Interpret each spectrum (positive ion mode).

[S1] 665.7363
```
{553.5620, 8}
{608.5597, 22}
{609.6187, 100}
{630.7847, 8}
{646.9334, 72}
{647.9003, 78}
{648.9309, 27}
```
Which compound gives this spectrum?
Likely inorganic or metal-containing ion. tR 80.9 min.

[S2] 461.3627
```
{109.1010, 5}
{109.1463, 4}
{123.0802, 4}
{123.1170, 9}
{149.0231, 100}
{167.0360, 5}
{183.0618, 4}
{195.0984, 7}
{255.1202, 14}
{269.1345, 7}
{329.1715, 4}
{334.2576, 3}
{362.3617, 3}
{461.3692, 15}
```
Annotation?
Likely formula C29H48O4 ([M+H]+, ion C29H49O4+). Class: Benzene and substituted derivatives. A better scan would help confirm this. tR 78.9 min.
Peaks:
109.1010: C8H13+
123.0802: C8H11O+
123.1170: C9H15+
149.0231: C8H5O3+
Ranked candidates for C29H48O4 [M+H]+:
1-O-decyl 2-O-undecyl benzene-1,2-dicarboxylate, CCCCCCCCCCCOC(=O)c1ccccc1C(=O)OCCCCCCCCCC 17%
2-henicosoxycarbonylbenzoic acid, CCCCCCCCCCCCCCCCCCCCCOC(=O)c1ccccc1C(=O)O 13%
something else 70%

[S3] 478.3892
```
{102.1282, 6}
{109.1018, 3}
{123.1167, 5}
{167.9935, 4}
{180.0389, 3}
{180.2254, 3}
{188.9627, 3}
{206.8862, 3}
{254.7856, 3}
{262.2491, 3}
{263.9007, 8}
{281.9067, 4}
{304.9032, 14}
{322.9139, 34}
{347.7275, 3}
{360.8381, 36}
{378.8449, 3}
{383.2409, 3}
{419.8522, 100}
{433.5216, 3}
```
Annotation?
Ion formula probably C29H52NO4+. A better scan would help confirm this. Much of the strong signal is not assigned to this ion. tR 79.5 min.

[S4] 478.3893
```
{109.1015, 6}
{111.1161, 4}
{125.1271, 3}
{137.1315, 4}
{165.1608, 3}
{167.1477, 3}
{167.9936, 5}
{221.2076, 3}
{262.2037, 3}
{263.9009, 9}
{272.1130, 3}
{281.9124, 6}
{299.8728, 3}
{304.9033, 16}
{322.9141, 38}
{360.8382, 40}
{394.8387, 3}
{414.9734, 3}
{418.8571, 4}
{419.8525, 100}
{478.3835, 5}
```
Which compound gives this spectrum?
Ion formula probably C29H52NO4+. A better scan would help confirm this. Much of the strong signal is not assigned to this ion. tR 80.6 min.

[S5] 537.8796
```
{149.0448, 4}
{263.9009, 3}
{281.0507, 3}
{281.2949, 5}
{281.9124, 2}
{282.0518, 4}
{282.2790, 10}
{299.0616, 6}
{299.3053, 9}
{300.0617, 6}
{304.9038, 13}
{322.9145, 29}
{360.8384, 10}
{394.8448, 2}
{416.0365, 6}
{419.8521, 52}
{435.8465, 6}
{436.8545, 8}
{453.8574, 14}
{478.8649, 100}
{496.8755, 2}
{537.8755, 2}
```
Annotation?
Likely inorganic or metal-containing ion. tR 80.9 min.

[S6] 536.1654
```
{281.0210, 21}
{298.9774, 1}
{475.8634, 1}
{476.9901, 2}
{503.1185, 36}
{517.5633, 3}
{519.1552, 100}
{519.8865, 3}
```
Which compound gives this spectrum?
Likely siloxane background ion. A better scan would help confirm this. tR 79.7 min.

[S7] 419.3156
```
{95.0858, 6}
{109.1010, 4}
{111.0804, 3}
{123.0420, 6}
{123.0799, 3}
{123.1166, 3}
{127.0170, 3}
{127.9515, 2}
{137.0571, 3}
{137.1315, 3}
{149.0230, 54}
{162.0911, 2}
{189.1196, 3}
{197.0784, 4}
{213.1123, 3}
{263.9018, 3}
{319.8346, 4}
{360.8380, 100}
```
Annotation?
Likely formula C26H42O4 ([M+H]+, ion C26H43O4+). Much of the strong signal is not assigned to this ion. tR 79.9 min.

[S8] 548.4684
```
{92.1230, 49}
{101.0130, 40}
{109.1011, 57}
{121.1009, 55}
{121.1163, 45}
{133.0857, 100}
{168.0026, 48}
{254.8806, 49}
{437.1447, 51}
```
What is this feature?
Ion formula probably C34H62NO4+. tR 79.1 min.

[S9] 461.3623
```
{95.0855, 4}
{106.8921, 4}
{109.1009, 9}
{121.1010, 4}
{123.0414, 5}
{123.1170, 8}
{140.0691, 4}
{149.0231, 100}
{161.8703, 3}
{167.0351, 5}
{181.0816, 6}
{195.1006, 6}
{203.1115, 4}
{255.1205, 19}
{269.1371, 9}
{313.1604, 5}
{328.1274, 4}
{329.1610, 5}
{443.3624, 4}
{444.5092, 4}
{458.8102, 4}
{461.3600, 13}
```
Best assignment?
Ion formula probably C29H49O4+. A better scan would help confirm this. tR 80.0 min.
Peaks:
95.0855: C7H11+
109.1009: C8H13+
121.1010: C9H13+
123.1170: C9H15+
149.0231: C8H5O3+
195.1006: C11H15O3+
461.3600: C29H49O4+ (precursor)

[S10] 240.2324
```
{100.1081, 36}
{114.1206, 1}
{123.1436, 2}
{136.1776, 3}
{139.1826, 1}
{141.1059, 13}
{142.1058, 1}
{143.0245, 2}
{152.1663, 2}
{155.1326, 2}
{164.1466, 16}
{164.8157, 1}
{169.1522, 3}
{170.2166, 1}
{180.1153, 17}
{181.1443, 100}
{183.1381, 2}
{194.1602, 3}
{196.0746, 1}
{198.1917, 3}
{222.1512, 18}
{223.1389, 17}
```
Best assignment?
Ion formula probably C15H30NO+. A better scan would help confirm this. Much of the strong signal is not assigned to this ion. tR 80.5 min.

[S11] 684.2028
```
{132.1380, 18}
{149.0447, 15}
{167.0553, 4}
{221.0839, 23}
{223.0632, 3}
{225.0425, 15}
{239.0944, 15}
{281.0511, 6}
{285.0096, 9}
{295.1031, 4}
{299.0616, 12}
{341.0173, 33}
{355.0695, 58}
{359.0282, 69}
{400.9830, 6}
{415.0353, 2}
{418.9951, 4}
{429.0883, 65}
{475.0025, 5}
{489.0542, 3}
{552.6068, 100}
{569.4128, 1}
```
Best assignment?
Likely siloxane background ion. tR 80.7 min.

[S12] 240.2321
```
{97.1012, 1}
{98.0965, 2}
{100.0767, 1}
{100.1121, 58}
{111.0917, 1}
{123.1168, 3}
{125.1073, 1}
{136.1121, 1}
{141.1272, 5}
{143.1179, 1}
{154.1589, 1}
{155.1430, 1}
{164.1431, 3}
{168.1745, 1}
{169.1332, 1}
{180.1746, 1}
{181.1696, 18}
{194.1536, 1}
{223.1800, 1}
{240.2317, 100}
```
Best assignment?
Ion formula probably C15H30NO+. tR 79.4 min.
Peaks:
100.1121: C6H14N+
123.1168: C9H15+
141.1272: C9H17O+ loss of C6H13N
240.2317: C15H30NO+ (precursor)

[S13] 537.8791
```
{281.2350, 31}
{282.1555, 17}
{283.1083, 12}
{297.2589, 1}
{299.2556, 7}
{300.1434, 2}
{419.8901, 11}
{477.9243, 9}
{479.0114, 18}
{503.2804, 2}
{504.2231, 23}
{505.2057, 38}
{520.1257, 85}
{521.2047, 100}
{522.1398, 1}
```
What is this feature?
Likely inorganic or metal-containing ion. A better scan would help confirm this. tR 78.8 min.

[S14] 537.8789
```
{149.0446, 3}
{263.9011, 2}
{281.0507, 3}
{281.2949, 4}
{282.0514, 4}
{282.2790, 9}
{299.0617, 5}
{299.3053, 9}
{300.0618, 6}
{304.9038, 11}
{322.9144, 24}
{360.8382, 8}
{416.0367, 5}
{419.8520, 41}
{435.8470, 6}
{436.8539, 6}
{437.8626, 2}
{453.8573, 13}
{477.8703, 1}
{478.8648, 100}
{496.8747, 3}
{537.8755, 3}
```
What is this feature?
Likely inorganic or metal-containing ion. tR 79.8 min.

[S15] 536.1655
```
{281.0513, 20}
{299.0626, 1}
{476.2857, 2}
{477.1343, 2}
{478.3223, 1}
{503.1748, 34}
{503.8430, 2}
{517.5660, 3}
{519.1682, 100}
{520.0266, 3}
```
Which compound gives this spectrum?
Likely siloxane background ion. A better scan would help confirm this. tR 80.8 min.

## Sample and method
Organism: Homo sapiens
Mass spectrometer: LTQ Orbitrap Velos
Study design: Lipidomics of primary human lung fibroblasts infected with recombinant MERS coronavirus (icMERS-CoV) or mock-infected, sampled over a 0 to 48 h time course. The design aims to capture host lipid responses to infection.
This injection: method: lipidomics LC-MS/MS, HSST3 column, positive mode; material: primary lung fibroblasts; treatment: mock infection (control); time: 36 h
Title: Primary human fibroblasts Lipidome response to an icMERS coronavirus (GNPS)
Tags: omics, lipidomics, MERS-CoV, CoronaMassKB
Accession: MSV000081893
